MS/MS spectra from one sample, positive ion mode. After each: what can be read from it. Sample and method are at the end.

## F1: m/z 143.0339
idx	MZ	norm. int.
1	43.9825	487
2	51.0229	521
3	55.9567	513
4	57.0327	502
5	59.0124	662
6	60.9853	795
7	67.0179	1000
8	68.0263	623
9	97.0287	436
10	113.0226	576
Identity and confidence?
Ion C6H7O4+, likely [M+H]+ of C6H6O4; structure open. Retention 256 s.
Annotated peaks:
51.0229: C4H3+ (loss of C2H4O4)
57.0327: C3H5O+ (loss of C3H2O3)
59.0124: C2H3O2+ (loss of C4H4O2)
67.0179: C4H3O+ (loss of C2H4O3)
97.0287: C5H5O2+ (loss of CH2O2)
113.0226: C5H5O3+ (loss of CH2O)

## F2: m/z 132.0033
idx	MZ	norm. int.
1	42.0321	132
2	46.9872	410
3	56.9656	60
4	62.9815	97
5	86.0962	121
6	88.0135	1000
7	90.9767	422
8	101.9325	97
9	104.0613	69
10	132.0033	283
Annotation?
Likely inorganic or metal-containing ion. A better scan would help confirm this. Retention 256 s.

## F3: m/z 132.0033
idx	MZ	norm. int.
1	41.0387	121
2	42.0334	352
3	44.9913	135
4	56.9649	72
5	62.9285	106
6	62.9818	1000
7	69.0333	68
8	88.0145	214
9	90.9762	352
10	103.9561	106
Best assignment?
Likely inorganic or metal-containing ion. Retention 256 s.

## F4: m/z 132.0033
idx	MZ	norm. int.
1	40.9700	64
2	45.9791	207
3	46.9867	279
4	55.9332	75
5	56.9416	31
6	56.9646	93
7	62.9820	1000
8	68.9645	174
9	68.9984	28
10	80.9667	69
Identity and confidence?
Likely inorganic or metal-containing ion. Retention 256 s.

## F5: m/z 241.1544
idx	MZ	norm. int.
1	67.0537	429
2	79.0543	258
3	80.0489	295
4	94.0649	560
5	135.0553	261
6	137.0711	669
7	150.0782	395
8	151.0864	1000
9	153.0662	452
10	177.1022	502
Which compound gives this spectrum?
Ion C12H21N2O3+, likely [M+H]+ of C12H20N2O3; structure open. Class: Diazines. Retention 257 s.
Annotated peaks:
67.0537: C5H7+ (loss of C7H14N2O3)
79.0543: C6H7+ (loss of C6H14N2O3)
80.0489: C5H6N+ (loss of C7H15NO3)
94.0649: C6H8N+ (loss of C6H13NO3)
137.0711: C7H9N2O+ (loss of C5H12O2)
150.0782: C8H10N2O+•
151.0864: C8H11N2O+ (loss of C4H10O2)
153.0662: C7H9N2O2+ (loss of C5H12O)
177.1022: C10H13N2O+ (loss of C2H8O2)

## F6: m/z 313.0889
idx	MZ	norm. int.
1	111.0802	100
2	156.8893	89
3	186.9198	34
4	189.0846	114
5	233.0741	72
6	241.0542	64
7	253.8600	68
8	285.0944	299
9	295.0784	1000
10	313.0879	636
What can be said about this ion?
Tentative composition C12H18NaO8+. Retention 257 s.
Annotated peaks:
111.0802: C7H11O+
285.0944: C11H18NaO7+ (loss of CO)
295.0784: C12H16NaO7+ (loss of H2O)
313.0879: C12H18NaO8+ (precursor)

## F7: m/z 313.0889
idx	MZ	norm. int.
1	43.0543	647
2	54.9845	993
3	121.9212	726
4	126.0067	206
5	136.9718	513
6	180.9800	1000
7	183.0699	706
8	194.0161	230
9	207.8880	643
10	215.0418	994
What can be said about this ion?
Tentative composition C12H18NaO8+. A better scan would help confirm this. Much of the strong signal is not assigned to this ion. Retention 257 s.

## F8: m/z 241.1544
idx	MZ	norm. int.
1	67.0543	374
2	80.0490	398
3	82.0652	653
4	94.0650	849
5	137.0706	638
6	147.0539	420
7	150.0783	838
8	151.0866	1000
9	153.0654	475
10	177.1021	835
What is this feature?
Ion C12H21N2O3+, likely [M+H]+ of C12H20N2O3; structure open. Class: Diazines. Retention 258 s.
Annotated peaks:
67.0543: C5H7+ (loss of C7H14N2O3)
80.0490: C5H6N+ (loss of C7H15NO3)
82.0652: C5H8N+ (loss of C7H13NO3)
94.0650: C6H8N+ (loss of C6H13NO3)
137.0706: C7H9N2O+ (loss of C5H12O2)
150.0783: C8H10N2O+•
151.0866: C8H11N2O+ (loss of C4H10O2)
153.0654: C7H9N2O2+ (loss of C5H12O)
177.1021: C10H13N2O+ (loss of C2H8O2)

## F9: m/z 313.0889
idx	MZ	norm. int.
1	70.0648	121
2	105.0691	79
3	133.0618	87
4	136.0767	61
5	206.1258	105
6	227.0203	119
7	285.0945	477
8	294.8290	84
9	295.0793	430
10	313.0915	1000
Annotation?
Mass differences fit CO to 285.0945. Low-mass fragments fit 105.0691 C8H9+, 70.0648 C4H8N+. Commonly read as 70.0648 (proline immonium), though other structures fit. Retention 258 s.

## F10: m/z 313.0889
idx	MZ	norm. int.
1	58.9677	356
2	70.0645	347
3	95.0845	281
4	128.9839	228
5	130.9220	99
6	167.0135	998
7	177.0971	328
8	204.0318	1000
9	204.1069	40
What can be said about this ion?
Low-mass fragments fit 95.0845 C7H11+, 70.0645 C4H8N+. Commonly read as 70.0645 (proline immonium), though other structures fit. Retention 259 s.

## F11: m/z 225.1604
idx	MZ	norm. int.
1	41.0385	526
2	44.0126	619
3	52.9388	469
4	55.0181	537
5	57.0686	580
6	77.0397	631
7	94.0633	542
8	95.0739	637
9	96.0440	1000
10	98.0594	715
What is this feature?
Low-mass fragments fit 55.0181 C3H3O+, 41.0385 C3H5+. Retention 259 s.

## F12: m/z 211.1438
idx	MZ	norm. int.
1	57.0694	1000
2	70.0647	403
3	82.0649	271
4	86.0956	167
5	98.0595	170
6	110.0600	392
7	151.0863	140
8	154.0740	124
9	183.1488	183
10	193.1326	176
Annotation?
Tentatively Cyclo(proline-leucine), CC(C)CC1NC(=O)C2CCCN2C1=O or a related isomer (C11H18N2O2, [M+H]+). Retention 260 s.
Annotated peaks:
57.0694: C4H9+ (loss of C7H10N2O2)
70.0647: C4H8N+ (loss of C7H11NO2)
82.0649: C5H8N+ (loss of C6H11NO2)
86.0956: C5H12N+ (loss of C6H7NO2)
98.0595: C5H8NO+ (loss of C6H11NO)
110.0600: C6H8NO+ (loss of C5H11NO)
151.0863: C8H11N2O+ (loss of C3H8O)
154.0740: C7H10N2O2+•
183.1488: C10H19N2O+ (loss of CO)
193.1326: C11H17N2O+ (loss of H2O)
Possible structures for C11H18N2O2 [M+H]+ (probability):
Cyclo(proline-leucine), CC(C)CC1NC(=O)C2CCCN2C1=O 63%
CC(C)CN1CC(=O)N2CCCC2C1=O 6%
CC(C)(C)C1C(=O)NC2CCCN2C1=O 4%
3-(2-methylpropyl)-6-propan-2-ylidenepiperazine-2,5-dione, CC(C)=C1NC(=O)C(CC(C)C)NC1=O 3%
none of these 24%

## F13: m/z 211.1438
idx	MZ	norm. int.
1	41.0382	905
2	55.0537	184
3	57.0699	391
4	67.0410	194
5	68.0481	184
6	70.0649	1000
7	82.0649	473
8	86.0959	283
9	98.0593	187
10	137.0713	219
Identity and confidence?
Ion C11H19N2O2+, likely [M+H]+ of C11H18N2O2; structure open. Retention 260 s.
Annotated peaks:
41.0382: C3H5+ (loss of C8H14N2O2)
55.0537: C4H7+ (loss of C7H12N2O2)
57.0699: C4H9+ (loss of C7H10N2O2)
70.0649: C4H8N+ (loss of C7H11NO2)
82.0649: C5H8N+ (loss of C6H11NO2)
86.0959: C5H12N+ (loss of C6H7NO2)
98.0593: C5H8NO+ (loss of C6H11NO)
137.0713: C7H9N2O+ (loss of C4H10O)

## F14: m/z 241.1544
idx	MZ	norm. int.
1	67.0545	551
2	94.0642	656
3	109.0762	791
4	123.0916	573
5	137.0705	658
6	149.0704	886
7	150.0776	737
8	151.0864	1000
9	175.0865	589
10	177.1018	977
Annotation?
Tentatively Pirbuterol, CC(C)(C)NCC(O)c1ccc(O)c(CO)n1 (C12H20N2O3, [M+H]+). Retention 261 s.
Annotated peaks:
67.0545: C5H7+ (loss of C7H14N2O3)
94.0642: C6H8N+ (loss of C6H13NO3)
109.0762: C6H9N2+ (loss of C6H12O3)
123.0916: C7H11N2+ (loss of C5H10O3)
137.0705: C7H9N2O+ (loss of C5H12O2)
150.0776: C8H10N2O+•
151.0864: C8H11N2O+ (loss of C4H10O2)
175.0865: C10H11N2O+ (loss of C2H10O2)
177.1018: C10H13N2O+ (loss of C2H8O2)
Possible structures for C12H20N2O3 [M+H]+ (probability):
Pirbuterol, CC(C)(C)NCC(O)c1ccc(O)c(CO)n1 50%
CCCc1nc(C(=O)OCC)c(C(C)(C)O)[nH]1 9%
none of these 41%

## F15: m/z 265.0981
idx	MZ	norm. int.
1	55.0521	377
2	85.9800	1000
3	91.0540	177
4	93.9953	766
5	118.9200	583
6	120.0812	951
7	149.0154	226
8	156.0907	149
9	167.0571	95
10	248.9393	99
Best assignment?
Low-mass fragments fit 91.0540 C7H7+. Commonly read as 91.0540 (benzyl or tropylium), though other structures fit. Retention 261 s.

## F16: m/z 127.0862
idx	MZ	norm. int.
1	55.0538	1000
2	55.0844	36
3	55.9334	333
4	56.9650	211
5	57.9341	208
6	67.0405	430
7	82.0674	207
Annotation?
Ion C6H11N2O+, likely [M+H]+ of C6H10N2O; structure open. Retention 264 s.

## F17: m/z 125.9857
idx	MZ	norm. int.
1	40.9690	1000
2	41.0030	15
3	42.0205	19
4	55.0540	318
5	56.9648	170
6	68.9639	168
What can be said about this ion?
Likely inorganic or metal-containing ion. Retention 264 s.

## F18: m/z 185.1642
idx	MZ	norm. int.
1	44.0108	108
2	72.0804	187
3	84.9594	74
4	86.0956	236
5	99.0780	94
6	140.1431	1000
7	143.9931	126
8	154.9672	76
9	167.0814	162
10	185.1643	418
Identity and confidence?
Ion formula C10H21N2O+; adduct and structure open. A better scan would help confirm this. Retention 264 s.
Annotated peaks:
72.0804: C4H10N+ (loss of C6H11NO)
86.0956: C5H12N+ (loss of C5H9NO)
140.1431: C9H18N+ (loss of CH3NO)
185.1643: C10H21N2O+ (precursor)

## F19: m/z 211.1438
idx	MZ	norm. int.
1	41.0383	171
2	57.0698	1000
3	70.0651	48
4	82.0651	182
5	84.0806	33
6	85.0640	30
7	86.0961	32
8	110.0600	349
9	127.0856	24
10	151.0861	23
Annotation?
Ion C11H19N2O2+, likely [M+H]+ of C11H18N2O2; structure open. Retention 265 s.
Annotated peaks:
41.0383: C3H5+ (loss of C8H14N2O2)
57.0698: C4H9+ (loss of C7H10N2O2)
70.0651: C4H8N+ (loss of C7H11NO2)
82.0651: C5H8N+ (loss of C6H11NO2)
110.0600: C6H8NO+ (loss of C5H11NO)

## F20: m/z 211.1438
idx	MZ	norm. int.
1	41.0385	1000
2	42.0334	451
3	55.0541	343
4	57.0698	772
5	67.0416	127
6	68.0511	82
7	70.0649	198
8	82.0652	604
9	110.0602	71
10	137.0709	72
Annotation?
Ion C11H19N2O2+, likely [M+H]+ of C11H18N2O2; structure open. Retention 265 s.
Annotated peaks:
41.0385: C3H5+ (loss of C8H14N2O2)
42.0334: C2H4N+ (loss of C9H15NO2)
55.0541: C4H7+ (loss of C7H12N2O2)
57.0698: C4H9+ (loss of C7H10N2O2)
70.0649: C4H8N+ (loss of C7H11NO2)
82.0652: C5H8N+ (loss of C6H11NO2)
110.0602: C6H8NO+ (loss of C5H11NO)
137.0709: C7H9N2O+ (loss of C4H10O)

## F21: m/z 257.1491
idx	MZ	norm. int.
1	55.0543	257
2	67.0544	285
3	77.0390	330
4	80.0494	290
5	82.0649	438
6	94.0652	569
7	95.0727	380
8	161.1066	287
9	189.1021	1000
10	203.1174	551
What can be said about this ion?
Ion C12H21N2O4+, likely [M+H]+ of C12H20N2O4; structure open. Class: Diazines. A better scan would help confirm this. Retention 265 s.
Annotated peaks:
55.0543: C4H7+
67.0544: C5H7+ (loss of C7H14N2O4)
77.0390: C6H5+ (loss of C6H16N2O4)
80.0494: C5H6N+ (loss of C7H15NO4)
82.0649: C5H8N+ (loss of C7H13NO4)
94.0652: C6H8N+ (loss of C6H13NO4)
161.1066: C10H13N2+ (loss of C2H8O4)
189.1021: C11H13N2O+ (loss of CH8O3)
203.1174: C12H15N2O+ (loss of 3 H2O)

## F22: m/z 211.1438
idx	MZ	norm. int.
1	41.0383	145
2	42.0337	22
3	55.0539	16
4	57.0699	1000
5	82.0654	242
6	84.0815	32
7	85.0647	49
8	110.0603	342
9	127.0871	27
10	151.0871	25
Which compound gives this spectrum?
Ion C11H19N2O2+, likely [M+H]+ of C11H18N2O2; structure open. Retention 266 s.
Annotated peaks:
41.0383: C3H5+ (loss of C8H14N2O2)
57.0699: C4H9+ (loss of C7H10N2O2)
82.0654: C5H8N+ (loss of C6H11NO2)
85.0647: C5H9O+ (loss of C6H10N2O)
110.0603: C6H8NO+ (loss of C5H11NO)

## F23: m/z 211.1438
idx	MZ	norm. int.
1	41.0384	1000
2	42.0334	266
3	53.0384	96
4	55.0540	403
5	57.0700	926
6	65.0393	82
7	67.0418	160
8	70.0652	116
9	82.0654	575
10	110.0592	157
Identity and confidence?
Ion C11H19N2O2+, likely [M+H]+ of C11H18N2O2; structure open. Retention 266 s.
Annotated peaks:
41.0384: C3H5+ (loss of C8H14N2O2)
42.0334: C2H4N+ (loss of C9H15NO2)
53.0384: C4H5+ (loss of C7H14N2O2)
55.0540: C4H7+ (loss of C7H12N2O2)
57.0700: C4H9+ (loss of C7H10N2O2)
65.0393: C5H5+ (loss of C6H14N2O2)
70.0652: C4H8N+ (loss of C7H11NO2)
82.0654: C5H8N+ (loss of C6H11NO2)
110.0592: C6H8NO+ (loss of C5H11NO)

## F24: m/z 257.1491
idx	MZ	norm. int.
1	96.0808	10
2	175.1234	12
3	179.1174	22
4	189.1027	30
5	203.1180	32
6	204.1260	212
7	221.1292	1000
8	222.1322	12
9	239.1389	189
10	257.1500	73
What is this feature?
Ion C12H21N2O4+, likely [M+H]+ of C12H20N2O4; structure open. Retention 266 s.

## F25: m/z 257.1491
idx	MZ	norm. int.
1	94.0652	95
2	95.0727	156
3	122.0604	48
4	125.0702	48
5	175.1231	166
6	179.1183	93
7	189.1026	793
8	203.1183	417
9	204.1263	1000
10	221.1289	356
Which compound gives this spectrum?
Ion C12H21N2O4+, likely [M+H]+ of C12H20N2O4; structure open. Class: Diazines. Retention 266 s.
Annotated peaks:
94.0652: C6H8N+ (loss of C6H13NO4)
122.0604: C7H8NO+ (loss of C5H13NO3)
125.0702: C6H9N2O+ (loss of C6H12O3)
175.1231: C11H15N2+ (loss of CH6O4)
179.1183: C10H15N2O+ (loss of C2H6O3)
189.1026: C11H13N2O+ (loss of CH8O3)
203.1183: C12H15N2O+ (loss of 3 H2O)
204.1263: C12H16N2O+•
221.1289: C12H17N2O2+ (loss of 2 H2O)

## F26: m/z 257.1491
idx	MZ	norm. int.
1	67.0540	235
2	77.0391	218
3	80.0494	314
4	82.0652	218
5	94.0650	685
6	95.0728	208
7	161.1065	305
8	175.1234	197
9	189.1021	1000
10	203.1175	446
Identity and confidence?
Ion C12H21N2O4+, likely [M+H]+ of C12H20N2O4; structure open. Class: Diazines. A better scan would help confirm this. Retention 266 s.
Annotated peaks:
67.0540: C5H7+ (loss of C7H14N2O4)
77.0391: C6H5+ (loss of C6H16N2O4)
80.0494: C5H6N+ (loss of C7H15NO4)
82.0652: C5H8N+ (loss of C7H13NO4)
94.0650: C6H8N+ (loss of C6H13NO4)
161.1065: C10H13N2+ (loss of C2H8O4)
175.1234: C11H15N2+ (loss of CH6O4)
189.1021: C11H13N2O+ (loss of CH8O3)
203.1175: C12H15N2O+ (loss of 3 H2O)

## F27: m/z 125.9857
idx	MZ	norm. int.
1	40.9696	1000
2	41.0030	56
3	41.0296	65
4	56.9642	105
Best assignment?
Likely inorganic or metal-containing ion. Retention 267 s.

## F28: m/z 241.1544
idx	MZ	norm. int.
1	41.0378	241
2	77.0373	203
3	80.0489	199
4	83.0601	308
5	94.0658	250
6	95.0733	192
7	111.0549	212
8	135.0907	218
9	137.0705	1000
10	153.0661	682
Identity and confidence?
Ion C12H21N2O3+, likely [M+H]+ of C12H20N2O3; structure open. Retention 268 s.
Annotated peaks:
41.0378: C3H5+
80.0489: C5H6N+ (loss of C7H15NO3)
83.0601: C4H7N2+ (loss of C8H14O3)
94.0658: C6H8N+ (loss of C6H13NO3)
111.0549: C5H7N2O+ (loss of C7H14O2)
135.0907: C8H11N2+ (loss of C4H10O3)
137.0705: C7H9N2O+ (loss of C5H12O2)
153.0661: C7H9N2O2+ (loss of C5H12O)
Possible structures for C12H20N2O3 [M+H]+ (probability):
Pirbuterol, CC(C)(C)NCC(O)c1ccc(O)c(CO)n1 26%
Neohydroxyaspergillic Acid, CC(C)Cc1ncc(C(O)C(C)C)n(O)c1=O 11%
CCCc1nc(C(=O)OCC)c(C(C)(C)O)[nH]1 7%
none of these 56%

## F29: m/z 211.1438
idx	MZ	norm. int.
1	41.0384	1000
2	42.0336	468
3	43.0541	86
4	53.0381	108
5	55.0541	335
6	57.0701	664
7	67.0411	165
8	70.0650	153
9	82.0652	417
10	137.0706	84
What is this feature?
Ion C11H19N2O2+, likely [M+H]+ of C11H18N2O2; structure open. Retention 268 s.
Annotated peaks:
41.0384: C3H5+ (loss of C8H14N2O2)
42.0336: C2H4N+ (loss of C9H15NO2)
43.0541: C3H7+ (loss of C8H12N2O2)
53.0381: C4H5+ (loss of C7H14N2O2)
55.0541: C4H7+ (loss of C7H12N2O2)
57.0701: C4H9+ (loss of C7H10N2O2)
70.0650: C4H8N+ (loss of C7H11NO2)
82.0652: C5H8N+ (loss of C6H11NO2)
137.0706: C7H9N2O+ (loss of C4H10O)

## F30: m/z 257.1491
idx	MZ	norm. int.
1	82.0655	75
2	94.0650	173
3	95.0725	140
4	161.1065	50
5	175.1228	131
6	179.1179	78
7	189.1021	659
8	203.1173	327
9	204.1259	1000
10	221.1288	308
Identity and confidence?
Ion C12H21N2O4+, likely [M+H]+ of C12H20N2O4; structure open. Class: Diazines. Retention 269 s.
Annotated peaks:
82.0655: C5H8N+ (loss of C7H13NO4)
94.0650: C6H8N+ (loss of C6H13NO4)
161.1065: C10H13N2+ (loss of C2H8O4)
175.1228: C11H15N2+ (loss of CH6O4)
179.1179: C10H15N2O+ (loss of C2H6O3)
189.1021: C11H13N2O+ (loss of CH8O3)
203.1173: C12H15N2O+ (loss of 3 H2O)
204.1259: C12H16N2O+•
221.1288: C12H17N2O2+ (loss of 2 H2O)

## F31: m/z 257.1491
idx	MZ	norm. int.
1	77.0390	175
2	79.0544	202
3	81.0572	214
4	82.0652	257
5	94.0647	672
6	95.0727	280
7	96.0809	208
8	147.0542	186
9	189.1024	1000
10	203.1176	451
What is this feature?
Ion C12H21N2O4+, likely [M+H]+ of C12H20N2O4; structure open. Class: Diazines. A better scan would help confirm this. Retention 269 s.
Annotated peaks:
77.0390: C6H5+ (loss of C6H16N2O4)
79.0544: C6H7+ (loss of C6H14N2O4)
82.0652: C5H8N+ (loss of C7H13NO4)
94.0647: C6H8N+ (loss of C6H13NO4)
96.0809: C6H10N+ (loss of C6H11NO4)
189.1024: C11H13N2O+ (loss of CH8O3)
203.1176: C12H15N2O+ (loss of 3 H2O)

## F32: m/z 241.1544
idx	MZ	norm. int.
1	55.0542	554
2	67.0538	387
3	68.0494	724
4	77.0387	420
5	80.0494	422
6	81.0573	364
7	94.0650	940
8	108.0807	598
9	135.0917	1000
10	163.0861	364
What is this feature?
Ion C12H21N2O3+, likely [M+H]+ of C12H20N2O3; structure open. Retention 270 s.
Annotated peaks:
55.0542: C4H7+ (loss of C8H14N2O3)
67.0538: C5H7+ (loss of C7H14N2O3)
68.0494: C4H6N+ (loss of C8H15NO3)
77.0387: C6H5+ (loss of C6H16N2O3)
80.0494: C5H6N+ (loss of C7H15NO3)
94.0650: C6H8N+ (loss of C6H13NO3)
108.0807: C7H10N+ (loss of C5H11NO3)
135.0917: C8H11N2+ (loss of C4H10O3)
163.0861: C9H11N2O+ (loss of C3H10O2)

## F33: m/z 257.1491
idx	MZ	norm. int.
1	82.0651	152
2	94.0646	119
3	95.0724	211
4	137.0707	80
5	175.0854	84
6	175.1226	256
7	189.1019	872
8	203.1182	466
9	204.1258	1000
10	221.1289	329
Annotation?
Ion C12H21N2O4+, likely [M+H]+ of C12H20N2O4; structure open. Class: Diazines. Retention 271 s.
Annotated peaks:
82.0651: C5H8N+ (loss of C7H13NO4)
94.0646: C6H8N+ (loss of C6H13NO4)
137.0707: C7H9N2O+ (loss of C5H12O3)
175.0854: C10H11N2O+ (loss of C2H10O3)
175.1226: C11H15N2+ (loss of CH6O4)
189.1019: C11H13N2O+ (loss of CH8O3)
203.1182: C12H15N2O+ (loss of 3 H2O)
204.1258: C12H16N2O+•
221.1289: C12H17N2O2+ (loss of 2 H2O)

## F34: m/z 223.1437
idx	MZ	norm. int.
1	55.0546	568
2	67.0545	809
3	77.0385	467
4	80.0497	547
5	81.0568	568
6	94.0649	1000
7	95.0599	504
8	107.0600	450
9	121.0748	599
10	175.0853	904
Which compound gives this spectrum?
Tentative composition C12H19N2O2+. Retention 271 s.
Annotated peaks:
55.0546: C4H7+ (loss of C8H12N2O2)
67.0545: C5H7+ (loss of C7H12N2O2)
77.0385: C6H5+ (loss of C6H14N2O2)
80.0497: C5H6N+ (loss of C7H13NO2)
94.0649: C6H8N+ (loss of C6H11NO2)
95.0599: C5H7N2+ (loss of C7H12O2)
107.0600: C6H7N2+ (loss of C6H12O2)
121.0748: C7H9N2+ (loss of C5H10O2)
175.0853: C10H11N2O+ (loss of C2H8O)

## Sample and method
Organism or sample type: Aspergillus section Flavi
MS platform: Agilent Quadrupole Time-of-Flight LC/MS
Run details: medium: Czapek yeast agar (CYA); time: 7 days; extract: isopropanol:ethyl acetate (1:3) with 1% formic acid; material: agar culture plugs
Data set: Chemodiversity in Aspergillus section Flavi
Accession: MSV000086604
